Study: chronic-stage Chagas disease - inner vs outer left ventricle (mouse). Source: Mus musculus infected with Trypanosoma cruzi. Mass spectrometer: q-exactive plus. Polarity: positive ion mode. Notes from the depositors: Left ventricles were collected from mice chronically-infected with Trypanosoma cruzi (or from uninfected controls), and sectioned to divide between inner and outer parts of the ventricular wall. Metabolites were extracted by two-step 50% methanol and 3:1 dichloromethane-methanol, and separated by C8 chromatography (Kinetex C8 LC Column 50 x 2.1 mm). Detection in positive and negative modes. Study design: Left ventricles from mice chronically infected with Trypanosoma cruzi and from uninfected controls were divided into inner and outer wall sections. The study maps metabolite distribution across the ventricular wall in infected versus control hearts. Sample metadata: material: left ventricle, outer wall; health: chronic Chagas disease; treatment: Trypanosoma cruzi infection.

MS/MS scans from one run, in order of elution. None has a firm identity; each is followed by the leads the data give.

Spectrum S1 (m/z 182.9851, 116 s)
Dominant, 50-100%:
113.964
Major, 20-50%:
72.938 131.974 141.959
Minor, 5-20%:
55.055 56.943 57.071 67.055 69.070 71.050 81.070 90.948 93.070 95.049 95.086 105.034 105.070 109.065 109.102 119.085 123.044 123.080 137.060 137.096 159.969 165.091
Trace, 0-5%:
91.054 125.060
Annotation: Reads as inorganic or metal-containing ion.

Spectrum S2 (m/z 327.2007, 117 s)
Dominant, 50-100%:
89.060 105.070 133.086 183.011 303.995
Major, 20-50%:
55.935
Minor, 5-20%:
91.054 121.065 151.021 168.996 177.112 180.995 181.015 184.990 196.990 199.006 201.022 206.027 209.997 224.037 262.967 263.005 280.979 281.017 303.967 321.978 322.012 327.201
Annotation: [M+H]+ of C14H30O8; best candidate, uncertain: heptaethylene glycol, OCCOCCOCCOCCOCCOCCOCCO. Some main peaks are unassigned, so the spectrum may be mixed.

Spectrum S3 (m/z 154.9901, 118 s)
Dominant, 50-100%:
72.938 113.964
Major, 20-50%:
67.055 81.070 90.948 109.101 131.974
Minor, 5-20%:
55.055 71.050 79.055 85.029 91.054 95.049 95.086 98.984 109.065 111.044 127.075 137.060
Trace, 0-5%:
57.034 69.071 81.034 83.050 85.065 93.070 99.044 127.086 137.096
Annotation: Probably not a sample metabolite as such: iron adduct ion, FeC4H7N2O+.

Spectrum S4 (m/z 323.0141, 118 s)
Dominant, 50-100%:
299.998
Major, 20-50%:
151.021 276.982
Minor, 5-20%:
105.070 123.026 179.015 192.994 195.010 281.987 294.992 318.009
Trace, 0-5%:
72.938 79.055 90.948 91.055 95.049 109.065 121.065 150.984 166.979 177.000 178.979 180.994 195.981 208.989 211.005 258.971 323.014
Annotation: Probably not a sample metabolite as such: iron adduct ion, FeC12H15N2O3S+.

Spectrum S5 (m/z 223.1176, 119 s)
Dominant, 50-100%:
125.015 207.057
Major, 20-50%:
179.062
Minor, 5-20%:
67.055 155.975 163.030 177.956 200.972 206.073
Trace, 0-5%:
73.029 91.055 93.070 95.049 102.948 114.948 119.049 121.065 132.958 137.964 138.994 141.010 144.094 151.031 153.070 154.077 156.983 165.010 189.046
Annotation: The ion is C9H19O6+. A better scan would help confirm this. Some main peaks are unassigned, so the spectrum may be mixed.

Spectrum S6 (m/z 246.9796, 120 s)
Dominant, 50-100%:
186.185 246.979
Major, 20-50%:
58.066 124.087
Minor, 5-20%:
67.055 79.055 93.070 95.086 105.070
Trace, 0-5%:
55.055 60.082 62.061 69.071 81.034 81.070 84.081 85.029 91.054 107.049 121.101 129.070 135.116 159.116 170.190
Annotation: Unassigned.

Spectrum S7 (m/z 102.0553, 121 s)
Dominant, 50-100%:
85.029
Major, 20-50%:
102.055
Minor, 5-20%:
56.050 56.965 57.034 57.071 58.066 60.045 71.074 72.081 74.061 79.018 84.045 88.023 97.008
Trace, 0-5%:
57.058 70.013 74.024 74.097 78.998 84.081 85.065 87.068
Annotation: Ion C4H8NO2+, likely [M+H]+ of C4H7NO2; structure open.
Fragment ions: m/z 56.050 C3H6N+; m/z 57.034 C3H5O+; m/z 58.066 C3H8N+; m/z 60.045 C2H6NO+; m/z 74.061 C3H8NO+; m/z 84.045 C4H6NO+; m/z 85.029 C4H5O2+; m/z 102.055 precursor
Ranked candidates for C4H7NO2 [M+H]+: Acetoacetamide, CC(=O)CC(N)=O (33%); other (67%)

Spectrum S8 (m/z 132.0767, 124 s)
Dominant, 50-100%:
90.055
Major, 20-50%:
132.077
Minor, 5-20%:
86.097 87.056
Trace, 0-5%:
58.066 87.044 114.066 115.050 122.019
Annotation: [M+H]+ of C4H9N3O2, probably Creatine, CN(CC(=O)O)C(=N)N.
Fragment ions: m/z 87.056 C3H7N2O+; m/z 90.055 C3H8NO2+; m/z 132.077 precursor
Ranked candidates for C4H9N3O2 [M+H]+: Creatine, CN(CC(=O)O)C(=N)N (88%); other (12%)
